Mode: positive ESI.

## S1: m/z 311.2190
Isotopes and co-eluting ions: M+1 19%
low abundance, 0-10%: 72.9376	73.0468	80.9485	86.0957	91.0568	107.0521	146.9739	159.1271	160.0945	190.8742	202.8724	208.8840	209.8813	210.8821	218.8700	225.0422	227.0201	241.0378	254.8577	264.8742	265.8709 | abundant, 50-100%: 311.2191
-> Reads as magnesium adduct ion (MgC18H32ONa+). It comes off at 18.1 min. Energy setting: 32.

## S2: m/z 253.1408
low abundance, 0-10%: 57.0701 [C4H9+]	75.9355	90.9776	92.9476	97.0285 [C5H5O2+]	99.0804 [C6H11O+]	123.0437 [C7H7O2+]	163.0064	175.0044	179.1071 [C11H15O2+ loss of CH7NaO2]	180.9242	193.8796	196.9170	197.1556	198.9300	207.0155	207.1356 [C11H20NaO2+ loss of CH2O2]	221.0217	221.1164	228.8951 | less abundant, 10-50%: 74.9378	98.9844	141.0551 [C7H9O3+]	210.8840	211.8814 | abundant, 50-100%: 87.0806 [C5H11O+]	197.1173 [C11H17O3+ loss of CH5NaO]	253.1423 [precursor]
-> Best ion formula, uncertain: C12H22NaO4+. The call may need more than this one scan. The spectrum may be mixed. It comes off at 18.1 min. Energy setting: 32.

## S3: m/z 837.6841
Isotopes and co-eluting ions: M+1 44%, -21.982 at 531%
low abundance, 0-10%: 71.0732	93.0692	184.0742	392.3909	614.6202 [C40H81NNaO+] | less abundant, 10-50%: 86.0965 [C5H12N+]	146.9818 [C2H5NaO4P+]	837.6840 [precursor] | abundant, 50-100%: 654.6161 [C42H81NNaO2+]	778.6085 [C44H86NNaO6P+ loss of C3H9N]
-> Probably SM 42:1;O2, C47H95N2O6P, as [M+Na]+. It comes off at 18.1 min. Energy setting: 32.

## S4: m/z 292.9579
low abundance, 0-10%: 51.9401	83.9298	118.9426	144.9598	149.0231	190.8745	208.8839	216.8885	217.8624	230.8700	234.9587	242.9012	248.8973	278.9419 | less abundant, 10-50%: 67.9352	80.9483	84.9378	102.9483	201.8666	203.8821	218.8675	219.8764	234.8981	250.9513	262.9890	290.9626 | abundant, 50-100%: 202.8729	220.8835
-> Reads as inorganic or metal-containing ion. It comes off at 18.1 min. Energy setting: 32.

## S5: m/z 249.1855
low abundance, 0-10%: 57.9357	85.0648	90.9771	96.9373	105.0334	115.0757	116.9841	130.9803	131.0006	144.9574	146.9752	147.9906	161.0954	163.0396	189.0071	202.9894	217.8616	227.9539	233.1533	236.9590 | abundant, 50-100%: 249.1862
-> Fragments with one fitting formula: 115.0757 C6H11O2+, 85.0648 C5H9O+. The spectrum may be mixed. It comes off at 18.1 min. Energy setting: 32.

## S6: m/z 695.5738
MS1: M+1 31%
low abundance, 0-10%: 79.0026	85.1033	95.0861 [C7H11+]	109.1007 [C8H13+]	146.9824	147.1163 [C11H15+]	161.1332 [C12H17+]	243.2158	327.3087	369.3528 [C27H45+]	444.1687	571.4713 | less abundant, 10-50%: 327.2290 [C20H32NaO2+] | abundant, 50-100%: 695.5706 [precursor]
-> Probably CE 20:4, C47H76O2, as [M+Na]+. It comes off at 18.1 min. Energy setting: 32.

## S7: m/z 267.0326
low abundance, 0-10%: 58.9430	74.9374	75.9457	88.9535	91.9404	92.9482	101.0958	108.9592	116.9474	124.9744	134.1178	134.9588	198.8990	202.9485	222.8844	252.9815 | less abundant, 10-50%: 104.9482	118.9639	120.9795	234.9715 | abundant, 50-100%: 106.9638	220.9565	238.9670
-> Reads as inorganic or metal-containing ion. The spectrum may be mixed. It comes off at 18.1 min. Energy setting: 32.

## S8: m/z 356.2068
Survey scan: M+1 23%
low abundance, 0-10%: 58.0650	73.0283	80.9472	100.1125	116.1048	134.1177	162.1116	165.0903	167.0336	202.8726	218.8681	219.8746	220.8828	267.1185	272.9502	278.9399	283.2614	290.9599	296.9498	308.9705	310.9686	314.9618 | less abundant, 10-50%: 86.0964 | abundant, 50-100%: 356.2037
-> Fragments with one fitting formula: 134.1177 C6H16NO2+, 100.1125 C6H14N+, 86.0964 C5H12N+, 73.0283 C3H5O2+, 58.0650 C3H8N+. It comes off at 18.1 min. Energy setting: 32.

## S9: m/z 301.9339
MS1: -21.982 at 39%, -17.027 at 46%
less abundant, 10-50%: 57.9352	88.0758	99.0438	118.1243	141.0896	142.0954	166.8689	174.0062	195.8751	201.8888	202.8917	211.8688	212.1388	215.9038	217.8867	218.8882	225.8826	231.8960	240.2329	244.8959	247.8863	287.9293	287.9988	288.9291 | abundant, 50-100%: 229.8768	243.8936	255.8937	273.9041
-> Reads as inorganic or metal-containing ion. It comes off at 18.1 min. Energy setting: 32.

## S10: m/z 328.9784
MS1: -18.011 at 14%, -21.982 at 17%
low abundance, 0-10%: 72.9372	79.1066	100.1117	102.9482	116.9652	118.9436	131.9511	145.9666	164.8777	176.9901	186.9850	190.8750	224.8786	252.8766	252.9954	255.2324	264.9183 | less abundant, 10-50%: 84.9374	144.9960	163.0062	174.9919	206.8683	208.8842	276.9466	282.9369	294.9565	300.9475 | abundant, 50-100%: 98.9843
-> Reads as inorganic or metal-containing ion. It comes off at 18.1 min. Energy setting: 32.

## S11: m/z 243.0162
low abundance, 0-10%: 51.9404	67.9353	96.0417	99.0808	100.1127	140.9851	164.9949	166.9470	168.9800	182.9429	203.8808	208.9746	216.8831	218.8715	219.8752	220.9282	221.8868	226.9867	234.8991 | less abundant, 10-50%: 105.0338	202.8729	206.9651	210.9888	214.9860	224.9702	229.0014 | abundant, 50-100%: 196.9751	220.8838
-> Reads as inorganic or metal-containing ion. The spectrum may be mixed. It comes off at 18.1 min. Energy setting: 32.

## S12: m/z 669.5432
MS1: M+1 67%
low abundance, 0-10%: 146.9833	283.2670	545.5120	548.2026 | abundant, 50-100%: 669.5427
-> Reads as inorganic or metal-containing ion. It comes off at 18.1 min. Energy setting: 32.

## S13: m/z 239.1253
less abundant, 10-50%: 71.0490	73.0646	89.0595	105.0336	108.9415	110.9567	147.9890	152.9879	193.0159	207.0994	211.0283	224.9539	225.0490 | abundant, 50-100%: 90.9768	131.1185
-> Fragments with one fitting formula: 131.1185 C6H15N2O+, 89.0595 C4H9O2+, 73.0646 C4H9O+, 71.0490 C4H7O+. The spectrum may be mixed. It comes off at 18.1 min. Energy setting: 32.

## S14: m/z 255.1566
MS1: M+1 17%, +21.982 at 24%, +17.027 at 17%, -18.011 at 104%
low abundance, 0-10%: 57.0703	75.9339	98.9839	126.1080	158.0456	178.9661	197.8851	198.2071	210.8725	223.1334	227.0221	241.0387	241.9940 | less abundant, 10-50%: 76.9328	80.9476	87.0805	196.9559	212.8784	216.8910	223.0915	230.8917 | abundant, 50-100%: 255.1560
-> Fragments with one fitting formula: 87.0805 C5H11O+, 57.0703 C4H9+. It comes off at 18.1 min. Energy setting: 32.

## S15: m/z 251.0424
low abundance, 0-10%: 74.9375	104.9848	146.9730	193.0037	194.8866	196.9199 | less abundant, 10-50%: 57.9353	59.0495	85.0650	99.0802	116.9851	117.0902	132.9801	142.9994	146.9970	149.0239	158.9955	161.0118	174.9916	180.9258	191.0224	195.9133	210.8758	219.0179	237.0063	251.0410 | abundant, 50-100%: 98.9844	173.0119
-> Fragments with one fitting formula: 99.0802 C6H11O+, 85.0650 C5H9O+, 59.0495 C3H7O+. The spectrum may be mixed. It comes off at 18.1 min. Energy setting: 32.

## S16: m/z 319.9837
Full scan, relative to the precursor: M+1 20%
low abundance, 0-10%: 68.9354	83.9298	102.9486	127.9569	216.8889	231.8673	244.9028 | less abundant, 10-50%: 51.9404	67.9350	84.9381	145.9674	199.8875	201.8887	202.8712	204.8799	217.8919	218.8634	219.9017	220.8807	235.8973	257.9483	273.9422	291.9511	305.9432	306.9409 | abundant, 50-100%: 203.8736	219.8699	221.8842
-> Reads as inorganic or metal-containing ion. It comes off at 18.1 min. Energy setting: 32.

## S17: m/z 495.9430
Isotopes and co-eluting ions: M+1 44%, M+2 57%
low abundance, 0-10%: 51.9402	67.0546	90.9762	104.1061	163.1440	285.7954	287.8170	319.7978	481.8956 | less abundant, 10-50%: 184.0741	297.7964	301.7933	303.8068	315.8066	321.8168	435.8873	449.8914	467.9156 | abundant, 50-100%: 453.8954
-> Reads as inorganic or metal-containing ion. It comes off at 18.1 min. Energy setting: 32.

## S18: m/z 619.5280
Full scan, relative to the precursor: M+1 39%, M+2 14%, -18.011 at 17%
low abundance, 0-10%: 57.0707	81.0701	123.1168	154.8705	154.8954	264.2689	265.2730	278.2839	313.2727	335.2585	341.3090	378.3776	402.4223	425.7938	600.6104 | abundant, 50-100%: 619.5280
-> The ion is C37H72NaO5+. This scan alone may not settle the call. It comes off at 18.1 min. Energy setting: 32.

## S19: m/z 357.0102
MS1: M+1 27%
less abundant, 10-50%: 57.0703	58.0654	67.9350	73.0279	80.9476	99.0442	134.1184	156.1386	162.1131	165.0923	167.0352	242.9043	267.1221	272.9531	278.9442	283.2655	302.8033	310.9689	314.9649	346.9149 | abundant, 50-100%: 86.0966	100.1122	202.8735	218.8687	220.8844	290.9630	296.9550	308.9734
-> Reads as inorganic or metal-containing ion. It comes off at 18.1 min. Energy setting: 32.

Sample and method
Instrument: Thermo Q Exactive HF-X Orbitrap
Preparation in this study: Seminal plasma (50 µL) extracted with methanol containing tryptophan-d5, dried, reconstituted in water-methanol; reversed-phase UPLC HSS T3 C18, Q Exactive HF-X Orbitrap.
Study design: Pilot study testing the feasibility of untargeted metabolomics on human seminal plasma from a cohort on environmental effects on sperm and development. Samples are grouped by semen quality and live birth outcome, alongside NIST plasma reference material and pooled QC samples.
Run details: run type: pooled QC; chromatography: Reversed phase; Acquity UPLC HSS T3 C18 (100 x 2.1mm, 1.8um); material: Seminal plasma
Dataset: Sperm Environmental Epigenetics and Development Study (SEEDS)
